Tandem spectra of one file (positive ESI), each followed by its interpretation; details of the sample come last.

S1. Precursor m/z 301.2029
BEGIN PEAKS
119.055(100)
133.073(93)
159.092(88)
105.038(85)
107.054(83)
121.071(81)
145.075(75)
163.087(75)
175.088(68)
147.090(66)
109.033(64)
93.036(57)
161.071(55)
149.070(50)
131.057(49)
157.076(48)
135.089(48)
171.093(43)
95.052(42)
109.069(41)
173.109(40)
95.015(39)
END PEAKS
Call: Low-mass fragments fit 157.076 C10H9N2+. Formula: undetermined. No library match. Retention 5.9 min.

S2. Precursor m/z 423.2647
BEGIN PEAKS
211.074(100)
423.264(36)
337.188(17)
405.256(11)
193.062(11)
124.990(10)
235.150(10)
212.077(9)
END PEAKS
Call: Best ion formula, uncertain: C26H35N2O3+. A better scan would help confirm this. Retention 5.9 min.

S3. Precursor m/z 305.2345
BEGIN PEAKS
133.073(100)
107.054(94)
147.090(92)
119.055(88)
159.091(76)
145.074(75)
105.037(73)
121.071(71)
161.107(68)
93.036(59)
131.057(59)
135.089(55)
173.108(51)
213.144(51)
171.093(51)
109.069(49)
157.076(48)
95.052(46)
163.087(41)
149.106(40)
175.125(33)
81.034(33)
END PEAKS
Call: Low-mass fragments fit 161.107 C10H13N2+, 81.034 C5H5O+. Formula: undetermined. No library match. Retention 5.9 min.

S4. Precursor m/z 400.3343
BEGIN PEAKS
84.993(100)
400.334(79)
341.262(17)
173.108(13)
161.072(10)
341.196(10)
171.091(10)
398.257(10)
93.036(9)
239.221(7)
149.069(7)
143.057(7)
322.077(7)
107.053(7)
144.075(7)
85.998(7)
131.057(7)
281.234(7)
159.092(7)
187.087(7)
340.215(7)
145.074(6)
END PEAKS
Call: Formula: undetermined. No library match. Retention 5.9 min.

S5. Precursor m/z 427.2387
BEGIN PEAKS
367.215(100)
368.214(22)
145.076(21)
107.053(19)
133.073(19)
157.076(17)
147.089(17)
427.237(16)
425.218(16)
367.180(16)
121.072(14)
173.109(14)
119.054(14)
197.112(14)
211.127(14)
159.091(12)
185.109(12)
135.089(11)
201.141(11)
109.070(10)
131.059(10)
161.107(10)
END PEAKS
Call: Low-mass fragments fit 161.107 C10H13N2+, 157.076 C10H9N2+. Formula: undetermined. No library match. Retention 6.0 min.

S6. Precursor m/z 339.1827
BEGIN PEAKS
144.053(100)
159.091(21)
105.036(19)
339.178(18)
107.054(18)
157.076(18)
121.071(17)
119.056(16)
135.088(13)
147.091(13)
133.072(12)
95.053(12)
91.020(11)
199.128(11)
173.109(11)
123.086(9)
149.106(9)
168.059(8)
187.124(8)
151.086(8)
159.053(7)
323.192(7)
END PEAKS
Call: Low-mass fragments fit 157.076 C10H9N2+. Formula: undetermined. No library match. Retention 6.0 min.

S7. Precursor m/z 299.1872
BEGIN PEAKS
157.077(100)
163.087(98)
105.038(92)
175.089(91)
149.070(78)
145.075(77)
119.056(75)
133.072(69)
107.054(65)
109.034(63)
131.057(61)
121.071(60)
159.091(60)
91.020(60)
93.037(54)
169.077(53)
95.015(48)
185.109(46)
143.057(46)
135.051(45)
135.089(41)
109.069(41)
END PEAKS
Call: Low-mass fragments fit 169.077 C11H9N2+, 157.077 C10H9N2+. Formula: undetermined. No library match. Retention 6.0 min.

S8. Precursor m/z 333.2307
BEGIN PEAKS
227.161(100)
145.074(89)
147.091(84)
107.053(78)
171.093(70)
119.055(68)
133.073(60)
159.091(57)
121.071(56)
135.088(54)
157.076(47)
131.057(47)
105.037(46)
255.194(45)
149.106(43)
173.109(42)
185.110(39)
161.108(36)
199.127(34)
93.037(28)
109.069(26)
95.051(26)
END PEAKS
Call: Low-mass fragments fit 161.108 C10H13N2+, 157.076 C10H9N2+. Formula: undetermined. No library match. Retention 6.1 min.

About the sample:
Organism: Sarcophyton trocheliophorum
Mass spectrometer: maXis
Extract: dichloromethane-methanol (1:1)
Method: C18 reverse phase, ESI positive, maXis
Latitude and longitude as deposited: 7.08 N, 134.26 E
Material: soft coral tissue, dried
Project: Sarcophyton coral samples from Palau
